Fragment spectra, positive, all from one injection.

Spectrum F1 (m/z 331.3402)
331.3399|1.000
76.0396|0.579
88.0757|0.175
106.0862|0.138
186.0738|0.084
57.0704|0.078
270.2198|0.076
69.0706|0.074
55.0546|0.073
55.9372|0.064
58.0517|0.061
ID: Tentative composition C20H44NO2+. What was isolated is the M+1 isotope of that ion. RT = 387 s

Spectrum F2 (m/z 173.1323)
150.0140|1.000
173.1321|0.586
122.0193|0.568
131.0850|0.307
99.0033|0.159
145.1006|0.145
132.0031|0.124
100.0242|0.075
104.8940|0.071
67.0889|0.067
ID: The ion is C13H17+. May be an in-source fragment. Some main peaks are unassigned, so the spectrum may be mixed. RT = 294 s

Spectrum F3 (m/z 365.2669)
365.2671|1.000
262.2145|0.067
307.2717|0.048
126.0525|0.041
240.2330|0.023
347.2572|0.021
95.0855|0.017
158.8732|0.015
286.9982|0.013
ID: Losses from the precursor: H2O to 347.2572. By mass alone: 95.0855 C7H11+. RT = 297 s

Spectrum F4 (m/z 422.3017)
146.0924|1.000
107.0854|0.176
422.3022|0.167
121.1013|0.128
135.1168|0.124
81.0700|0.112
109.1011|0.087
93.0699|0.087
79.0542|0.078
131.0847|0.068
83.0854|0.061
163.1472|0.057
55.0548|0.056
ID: Tentative composition C23H40N3O4+. RT = 291 s.
Annotated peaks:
55.0548: C4H7+
79.0542: C6H7+
81.0700: C6H9+
83.0854: C6H11+
93.0699: C7H9+
107.0854: C8H11+
109.1011: C8H13+
121.1013: C9H13+
131.0847: C10H11+
135.1168: C10H15+
146.0924: C5H12N3O2+
163.1472: C12H19+
422.3022: precursor

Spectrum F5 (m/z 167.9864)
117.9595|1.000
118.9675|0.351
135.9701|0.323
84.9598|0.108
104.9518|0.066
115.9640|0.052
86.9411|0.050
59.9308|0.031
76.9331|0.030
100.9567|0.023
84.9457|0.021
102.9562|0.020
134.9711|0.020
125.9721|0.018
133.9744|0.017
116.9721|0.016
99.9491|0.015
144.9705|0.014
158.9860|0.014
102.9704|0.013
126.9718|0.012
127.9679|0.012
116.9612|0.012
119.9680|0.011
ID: Likely inorganic or metal-containing ion. RT = 714 s

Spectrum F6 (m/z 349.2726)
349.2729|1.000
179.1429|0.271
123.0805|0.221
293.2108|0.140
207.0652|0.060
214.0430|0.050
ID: The ion is C22H37O3+. This scan alone may not settle the call. RT = 418 s.
Candidates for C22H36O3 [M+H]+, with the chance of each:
12,15-Epoxy-13,14-dimethyleicosa-10,12,14-trienoic acid, CCCCCc1oc(C=CCCCCCCCCC(=O)O)c(C)c1C (34%)
not listed (66%)
Annotated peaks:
123.0805: C8H11O+
179.1429: C12H19O+
293.2108: C18H29O3+ (loss of C4H8)
349.2729: precursor

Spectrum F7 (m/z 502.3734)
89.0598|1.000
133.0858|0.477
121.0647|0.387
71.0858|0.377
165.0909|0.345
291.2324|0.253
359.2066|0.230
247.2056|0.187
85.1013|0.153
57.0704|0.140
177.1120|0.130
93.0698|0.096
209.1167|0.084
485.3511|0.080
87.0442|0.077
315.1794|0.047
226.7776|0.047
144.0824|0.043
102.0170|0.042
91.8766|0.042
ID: Tentatively CCCCCCCCCc1ccc(OCCOCCOCCOCCOCCOCCO)cc1 or a related isomer (C27H48O7, [M+NH4]+). Class: Benzene and substituted derivatives. RT = 412 s.
Candidates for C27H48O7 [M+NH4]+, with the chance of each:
CCCCCCC(C)(C)c1ccc(OCCOCCOCCOCCOCCOCCO)cc1 (21%)
CCCCCCCCCc1ccc(OCCOCCOCCOCCOCCOCCO)cc1 (14%)
not listed (65%)
Annotated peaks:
57.0704: C4H9+
71.0858: C5H11+
85.1013: C6H13+
87.0442: C4H7O2+
93.0698: C7H9+
121.0647: C8H9O+
165.0909: C10H13O2+
209.1167: C12H17O3+
247.2056: C17H27O+
315.1794: C16H27O6+
359.2066: C18H31O7+

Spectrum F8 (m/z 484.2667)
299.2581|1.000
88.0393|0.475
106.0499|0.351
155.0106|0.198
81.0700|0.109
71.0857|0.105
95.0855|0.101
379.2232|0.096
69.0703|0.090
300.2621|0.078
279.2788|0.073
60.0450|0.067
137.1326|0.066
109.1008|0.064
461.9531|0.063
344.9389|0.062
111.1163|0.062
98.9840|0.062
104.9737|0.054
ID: Tentatively the lipid LPS 15:0 (C21H42NO9P, [M+H]+). RT = 344 s.
Annotated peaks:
60.0450: C2H6NO+
69.0703: C5H9+
71.0857: C5H11+
81.0700: C6H9+
88.0393: C3H6NO2+
95.0855: C7H11+
98.9840: H4O4P+
104.9737: C2H2O3P+
106.0499: C3H8NO3+
109.1008: C8H13+
111.1163: C8H15+
137.1326: C10H17+
155.0106: C3H8O5P+
299.2581: C18H35O3+
379.2232: C18H36O6P+

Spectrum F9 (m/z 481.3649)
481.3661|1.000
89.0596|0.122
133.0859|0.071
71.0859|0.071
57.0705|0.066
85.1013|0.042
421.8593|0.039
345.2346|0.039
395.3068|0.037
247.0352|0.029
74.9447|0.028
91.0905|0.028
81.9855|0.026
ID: Ranked ion formulas (unconfirmed): C25H54O6P+ (49% of fragment height). The first would be C25H53O6P as [M+H]+. Under C25H54O6P+: main product ions: 85.1013 C6H13+, 71.0859 C5H11+, 57.0705 C4H9+. RT = 432 s

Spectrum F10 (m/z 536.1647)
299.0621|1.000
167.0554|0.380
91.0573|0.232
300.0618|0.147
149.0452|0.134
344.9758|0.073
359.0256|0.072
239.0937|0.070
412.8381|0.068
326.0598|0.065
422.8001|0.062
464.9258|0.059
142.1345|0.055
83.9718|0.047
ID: Likely siloxane background ion. RT = 589 s

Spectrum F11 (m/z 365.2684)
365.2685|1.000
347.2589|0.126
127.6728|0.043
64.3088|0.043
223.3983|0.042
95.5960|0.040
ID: Tentative composition C22H37O4+. This scan alone may not settle the call. RT = 443 s

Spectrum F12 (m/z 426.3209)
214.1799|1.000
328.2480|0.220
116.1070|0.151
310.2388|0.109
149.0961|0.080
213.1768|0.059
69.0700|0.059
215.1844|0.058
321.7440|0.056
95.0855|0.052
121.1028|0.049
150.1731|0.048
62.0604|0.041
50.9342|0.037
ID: Ranked ion formulas (unconfirmed): C24H44NO5+ (63% of fragment height). Under C24H44NO5+: fragment formulas: 328.2480 C18H34NO4+, 214.1799 C12H24NO2+, 149.0961 C10H13O+, 95.0855 C7H11+, 69.0700 C5H9+. RT = 349 s

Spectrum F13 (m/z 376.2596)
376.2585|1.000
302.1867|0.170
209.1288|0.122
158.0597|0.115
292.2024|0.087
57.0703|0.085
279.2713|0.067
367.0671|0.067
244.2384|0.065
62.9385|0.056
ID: Tentatively CC(C)(C)C(=O)Nc1cc(NC(=O)C(C)(C)C)cc(NC(=O)C(C)(C)C)c1 (C21H33N3O3, [M+H]+). RT = 317 s.
Candidates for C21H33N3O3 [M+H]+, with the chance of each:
CC(C)(C)C(=O)Nc1cc(NC(=O)C(C)(C)C)cc(NC(=O)C(C)(C)C)c1 (65%)
not listed (35%)
Annotated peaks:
57.0703: C4H9+
158.0597: C10H8NO+
209.1288: C11H17N2O2+
244.2384: C13H30N3O+
292.2024: C16H26N3O2+ (loss of C5H8O)
302.1867: C17H24N3O2+ (loss of C4H10O)
376.2585: precursor

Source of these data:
Instrument: Q Exactive
Study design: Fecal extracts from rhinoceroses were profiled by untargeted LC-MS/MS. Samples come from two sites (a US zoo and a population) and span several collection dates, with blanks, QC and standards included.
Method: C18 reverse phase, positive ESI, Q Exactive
Run type: pooled QC
Data set: SD Zoo - Rhino fecal samples 2019
Repository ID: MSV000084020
